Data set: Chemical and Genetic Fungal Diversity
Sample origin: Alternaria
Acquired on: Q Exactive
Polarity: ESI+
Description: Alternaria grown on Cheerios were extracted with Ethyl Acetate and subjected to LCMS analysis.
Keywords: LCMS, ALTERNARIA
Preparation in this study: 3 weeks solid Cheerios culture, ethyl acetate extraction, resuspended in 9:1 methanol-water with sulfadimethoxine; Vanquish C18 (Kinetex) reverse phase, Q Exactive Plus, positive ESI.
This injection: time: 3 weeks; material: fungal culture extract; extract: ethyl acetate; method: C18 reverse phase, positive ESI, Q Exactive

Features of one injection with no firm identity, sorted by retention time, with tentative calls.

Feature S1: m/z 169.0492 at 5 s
big peaks, 50-100%: 169.0491 [C8H9O4+ precursor]
mid-size peaks, 10-50%: 67.0542 [C5H7+], 69.0698 [C5H9+ (C3O4 lost)], 79.0541 [C6H7+ (C2H2O4 lost)], 81.0697 [C6H9+ (C2O4 lost)], 85.0282 [C4H5O2+ (C4H4O2 lost)], 95.0489 [C6H7O+ (C2H2O3 lost)], 95.0853, 97.0646 [C6H9O+ (C2O3 lost)], 107.0853, 109.0281 [C6H5O2+ (C2H4O2 lost)], 109.0646, 109.1009, 123.0437 [C7H7O2+ (CH2O2 lost)], 123.0801, 123.1164, 133.1009, 151.0387 [C8H7O3+ (H2O lost)], 151.0750, 151.1113
small peaks, 0-10%: 57.0337 [C3H5O+], 71.0491 [C4H7O+ (C4H2O3 lost)], 83.0490 [C5H7O+ (C3H2O3 lost)], 85.0646 [C5H9O+ (C3O3 lost)], 93.0697, 105.0696, 125.0595 [C7H9O2+ (CO2 lost)], 141.0544 [C7H9O3+ (CO lost)]
Identity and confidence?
C8H9O4+; most likely C8H8O4 as [M+H]+. No structure assigned. (p = 0.75)

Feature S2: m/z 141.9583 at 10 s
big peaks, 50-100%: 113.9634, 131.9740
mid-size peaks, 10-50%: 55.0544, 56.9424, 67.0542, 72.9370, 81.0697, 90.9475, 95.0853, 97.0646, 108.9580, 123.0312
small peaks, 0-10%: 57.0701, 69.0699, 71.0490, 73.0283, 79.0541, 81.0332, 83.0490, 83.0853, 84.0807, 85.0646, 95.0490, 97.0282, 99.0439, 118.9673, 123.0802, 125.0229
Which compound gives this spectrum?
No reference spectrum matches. Formula: undetermined. Neutral losses: CO to 113.9634.

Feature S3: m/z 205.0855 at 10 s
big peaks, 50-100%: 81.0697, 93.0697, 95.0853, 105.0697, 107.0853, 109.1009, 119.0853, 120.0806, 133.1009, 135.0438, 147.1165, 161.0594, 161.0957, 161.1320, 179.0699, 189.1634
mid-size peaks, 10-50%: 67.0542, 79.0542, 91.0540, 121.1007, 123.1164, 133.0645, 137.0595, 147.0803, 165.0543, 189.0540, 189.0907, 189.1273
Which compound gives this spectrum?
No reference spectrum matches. Formula: undetermined. Neutral losses: CO2 to 161.0957, C3H2O3 to 119.0853. Fragments with one fitting formula: 137.0595 C8H9O2+, 133.1009 C10H13+, 119.0853 C9H11+, 107.0853 C8H11+, 105.0697 C8H9+, 95.0853 C7H11+, 93.0697 C7H9+, 91.0540 C7H7+, 81.0697 C6H9+, 79.0542 C6H7+, 67.0542 C5H7+.

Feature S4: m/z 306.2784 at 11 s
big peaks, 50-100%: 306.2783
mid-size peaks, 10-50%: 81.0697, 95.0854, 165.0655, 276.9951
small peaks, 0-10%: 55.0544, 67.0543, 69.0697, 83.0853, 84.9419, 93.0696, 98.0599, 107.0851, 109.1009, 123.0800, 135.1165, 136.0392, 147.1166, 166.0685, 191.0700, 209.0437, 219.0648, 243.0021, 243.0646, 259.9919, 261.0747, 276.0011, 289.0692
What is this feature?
Tentative composition C20H36NO+.

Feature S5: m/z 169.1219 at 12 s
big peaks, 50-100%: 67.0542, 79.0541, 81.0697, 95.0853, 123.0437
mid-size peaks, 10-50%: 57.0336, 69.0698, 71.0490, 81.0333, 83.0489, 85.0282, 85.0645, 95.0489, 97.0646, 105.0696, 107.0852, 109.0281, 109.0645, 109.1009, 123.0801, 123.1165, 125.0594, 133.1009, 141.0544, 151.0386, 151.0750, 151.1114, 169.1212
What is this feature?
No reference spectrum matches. Formula: undetermined. Neutral losses: H2O to 151.1114, 2 H2O to 133.1009, C2H6O to 123.0801, C2H4O2 to 109.1009. Fragments with one fitting formula: 151.1114 C10H15O+, 125.0594 C7H9O2+, 123.1165 C9H15+, 123.0801 C8H11O+, 109.1009 C8H13+, 109.0645 C7H9O+, 107.0852 C8H11+, 97.0646 C6H9O+, 95.0853 C7H11+, 95.0489 C6H7O+, 85.0645 C5H9O+, 85.0282 C4H5O2+, 83.0489 C5H7O+, 81.0697 C6H9+, 81.0333 C5H5O+, 79.0541 C6H7+, 71.0490 C4H7O+, 69.0698 C5H9+, 67.0542 C5H7+, 57.0336 C3H5O+.

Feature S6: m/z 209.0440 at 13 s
big peaks, 50-100%: 149.0230 [C8H5O3+ (C2H4O2 lost)]
mid-size peaks, 10-50%: 151.0385 [C8H7O3+ (C2H2O2 lost)], 167.0699, 191.0698, 209.0439 [C10H9O5+ precursor]
small peaks, 0-10%: 67.0543, 69.0698, 79.0539 [C6H7+], 81.0333 [C5H5O+], 81.0697, 83.0490, 93.0696 [C7H9+], 95.0853, 107.0853, 120.0806, 121.0644 [C8H9O+ (C2O4 lost)], 121.1009, 131.0853, 135.1164, 145.1009, 149.0591, 149.0957, 150.0265, 163.0387 [C9H7O3+ (CH2O2 lost)], 163.0750, 163.1113, 181.0494 [C9H9O4+ (CO lost)], 191.1058
Which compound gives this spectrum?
Tentative composition C10H9O5+. (p = 0.59).
Structure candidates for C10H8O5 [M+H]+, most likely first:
- methyl 2-(1,3-benzodioxol-5-yl)-2-oxoacetate, COC(=O)C(=O)c1ccc2c(c1)OCO2 20%
- not listed 80%

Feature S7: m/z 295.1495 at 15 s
big peaks, 50-100%: 104.1067 [C5H14NO+], 116.0703 [C5H10NO2+], 133.0968 [C5H13N2O2+]
mid-size peaks, 10-50%: 85.0282 [C4H5O2+], 96.9216, 99.0438 [C5H7O2+], 112.8954, 178.1223, 227.0496, 236.9918, 295.1495 [C11H23N2O7+ precursor]
small peaks, 0-10%: 70.0650 [C4H8N+], 71.0491 [C4H7O+], 84.0806 [C5H10N+], 86.0962 [C5H12N+], 90.9764, 97.0281 [C5H5O2+], 98.0598 [C5H8NO+], 120.0805 [C8H10N+], 127.0386 [C6H7O3+], 197.1006, 211.1074, 258.0839, 259.0942, 259.1287 [C11H19N2O5+ (2 H2O lost)], 266.8910, 267.0058, 277.1400
Annotation?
C11H23N2O7+; most likely C11H22N2O7 as [M+H]+. No structure assigned. (p = 0.80)

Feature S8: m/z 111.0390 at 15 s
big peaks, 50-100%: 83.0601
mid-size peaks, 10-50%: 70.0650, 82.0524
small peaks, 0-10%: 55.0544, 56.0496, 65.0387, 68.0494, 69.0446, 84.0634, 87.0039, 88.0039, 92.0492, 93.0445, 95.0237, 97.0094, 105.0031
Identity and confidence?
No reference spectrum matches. Formula: undetermined.
